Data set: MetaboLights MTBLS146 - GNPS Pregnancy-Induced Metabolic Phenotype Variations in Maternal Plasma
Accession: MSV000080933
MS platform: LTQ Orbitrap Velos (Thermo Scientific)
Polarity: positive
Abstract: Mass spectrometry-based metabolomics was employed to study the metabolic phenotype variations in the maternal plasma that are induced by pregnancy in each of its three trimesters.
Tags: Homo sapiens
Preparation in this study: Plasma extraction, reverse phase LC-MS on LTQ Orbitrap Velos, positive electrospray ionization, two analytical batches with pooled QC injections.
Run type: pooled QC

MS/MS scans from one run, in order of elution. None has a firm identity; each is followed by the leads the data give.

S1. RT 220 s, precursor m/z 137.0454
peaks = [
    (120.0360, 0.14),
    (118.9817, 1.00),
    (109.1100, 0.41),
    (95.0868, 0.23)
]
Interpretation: Tentative composition C4H9O5+. A better scan would help confirm this. Much of the strong signal is not assigned to this ion.

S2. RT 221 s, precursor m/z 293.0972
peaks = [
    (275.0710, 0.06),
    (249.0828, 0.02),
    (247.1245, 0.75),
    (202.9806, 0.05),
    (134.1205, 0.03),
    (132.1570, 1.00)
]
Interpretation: Tentative composition C10H17N2O8+. Another ion of the same compound would help confirm this. Much of the strong signal is not assigned to this ion.

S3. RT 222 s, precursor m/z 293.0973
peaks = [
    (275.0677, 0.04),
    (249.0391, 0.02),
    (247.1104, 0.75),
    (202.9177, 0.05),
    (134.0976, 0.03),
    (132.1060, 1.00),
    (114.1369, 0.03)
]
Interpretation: Likely metal adduct ion. A better scan would help confirm this.

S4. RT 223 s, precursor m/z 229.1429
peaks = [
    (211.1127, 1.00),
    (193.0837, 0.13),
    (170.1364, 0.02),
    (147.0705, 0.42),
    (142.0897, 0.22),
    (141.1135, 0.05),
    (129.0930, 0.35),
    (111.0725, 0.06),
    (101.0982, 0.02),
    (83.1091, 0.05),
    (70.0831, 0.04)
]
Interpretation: Ion formula C12H21O4+; adduct and structure open. A better scan would help confirm this. Much of the strong signal is not assigned to this ion.

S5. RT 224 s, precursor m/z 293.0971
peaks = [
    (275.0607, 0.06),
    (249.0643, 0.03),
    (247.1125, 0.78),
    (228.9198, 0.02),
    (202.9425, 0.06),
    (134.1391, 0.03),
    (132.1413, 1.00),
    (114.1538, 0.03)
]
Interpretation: Likely metal adduct ion. A better scan would help confirm this.

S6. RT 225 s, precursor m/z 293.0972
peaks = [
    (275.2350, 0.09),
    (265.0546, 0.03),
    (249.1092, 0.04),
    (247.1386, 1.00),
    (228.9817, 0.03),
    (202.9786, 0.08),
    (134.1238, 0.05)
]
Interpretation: Tentative composition C10H17N2O8+. Another ion of the same compound would help confirm this. Much of the strong signal is not assigned to this ion.

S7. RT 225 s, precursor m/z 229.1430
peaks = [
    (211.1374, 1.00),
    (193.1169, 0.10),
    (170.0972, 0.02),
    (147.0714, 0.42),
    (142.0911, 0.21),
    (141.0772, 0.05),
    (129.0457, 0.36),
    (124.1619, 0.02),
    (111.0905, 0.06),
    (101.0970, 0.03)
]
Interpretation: Ion formula C12H21O4+; adduct and structure open. A better scan would help confirm this. Much of the strong signal is not assigned to this ion.

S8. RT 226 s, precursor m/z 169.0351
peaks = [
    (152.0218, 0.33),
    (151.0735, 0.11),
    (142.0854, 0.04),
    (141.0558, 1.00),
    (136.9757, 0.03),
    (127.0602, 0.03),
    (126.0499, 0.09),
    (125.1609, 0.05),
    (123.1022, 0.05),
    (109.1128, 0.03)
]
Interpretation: Ion formula C5H5N4O3+; adduct and structure open. A better scan would help confirm this. Much of the strong signal is not assigned to this ion.

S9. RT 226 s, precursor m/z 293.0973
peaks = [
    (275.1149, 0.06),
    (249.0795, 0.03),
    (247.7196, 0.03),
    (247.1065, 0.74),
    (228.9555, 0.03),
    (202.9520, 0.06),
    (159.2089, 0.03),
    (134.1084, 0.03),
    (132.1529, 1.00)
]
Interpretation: Likely metal adduct ion. A better scan would help confirm this.

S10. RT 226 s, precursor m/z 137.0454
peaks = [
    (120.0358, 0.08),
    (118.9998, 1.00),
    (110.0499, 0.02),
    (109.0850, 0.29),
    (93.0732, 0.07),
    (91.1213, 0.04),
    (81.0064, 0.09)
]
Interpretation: Tentative composition C5H5N4O+. A better scan would help confirm this. Much of the strong signal is not assigned to this ion.

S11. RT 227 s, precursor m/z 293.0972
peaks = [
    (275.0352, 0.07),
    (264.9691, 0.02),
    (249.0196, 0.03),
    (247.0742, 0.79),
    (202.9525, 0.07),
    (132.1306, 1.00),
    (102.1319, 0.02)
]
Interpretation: Tentative composition C10H17N2O8+. Another ion of the same compound would help confirm this. Much of the strong signal is not assigned to this ion.

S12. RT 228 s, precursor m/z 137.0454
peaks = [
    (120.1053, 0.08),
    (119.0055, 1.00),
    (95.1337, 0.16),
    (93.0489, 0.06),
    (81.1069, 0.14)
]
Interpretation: Tentative composition C5H5N4O+. A better scan would help confirm this. Much of the strong signal is not assigned to this ion.

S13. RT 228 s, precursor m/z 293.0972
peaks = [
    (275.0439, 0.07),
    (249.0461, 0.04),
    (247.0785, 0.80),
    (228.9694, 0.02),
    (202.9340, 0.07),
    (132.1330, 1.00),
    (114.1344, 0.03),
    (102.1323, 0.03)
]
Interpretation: Tentative composition C10H17N2O8+. Another ion of the same compound would help confirm this. Much of the strong signal is not assigned to this ion.

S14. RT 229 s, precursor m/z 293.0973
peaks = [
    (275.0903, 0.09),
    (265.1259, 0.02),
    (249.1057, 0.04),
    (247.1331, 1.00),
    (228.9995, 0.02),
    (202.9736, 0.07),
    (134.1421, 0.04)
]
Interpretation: Tentative composition C10H17N2O8+. Another ion of the same compound would help confirm this. Much of the strong signal is not assigned to this ion.

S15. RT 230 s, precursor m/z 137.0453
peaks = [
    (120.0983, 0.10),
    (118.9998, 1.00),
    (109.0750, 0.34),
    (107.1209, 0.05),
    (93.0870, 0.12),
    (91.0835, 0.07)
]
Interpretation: Tentative composition C4H9O5+. A better scan would help confirm this. Much of the strong signal is not assigned to this ion.

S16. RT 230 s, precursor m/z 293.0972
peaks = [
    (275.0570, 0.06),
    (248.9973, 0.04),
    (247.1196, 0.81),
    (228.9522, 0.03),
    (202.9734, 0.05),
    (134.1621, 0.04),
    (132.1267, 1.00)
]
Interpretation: Tentative composition C10H17N2O8+. Another ion of the same compound would help confirm this.
